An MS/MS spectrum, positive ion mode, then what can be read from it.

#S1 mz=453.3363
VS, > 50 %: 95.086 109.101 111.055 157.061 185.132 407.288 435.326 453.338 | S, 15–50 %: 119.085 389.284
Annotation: Best ion formula, uncertain: C30H45O3+. (p = 0.77). Elutes at 4.0 min.
Annotated peaks: 95.086: C7H11+; 109.101: C8H13+; 119.085: C9H11+; 185.132: C14H17+; 389.284: C28H37O+ (loss of C2H8O2); 435.326: C30H43O2+ (loss of H2O); 453.338: C30H45O3+ (precursor)

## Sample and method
Species: Homo sapiens
Acquired on: Q Exactive
Clinical group: rheumatoid arthritis
Material: feces
Time: 14 days after diet start
Treatment: Rox diet
Project: Pilot Data - Human Rheumatoid arthritis
Keywords: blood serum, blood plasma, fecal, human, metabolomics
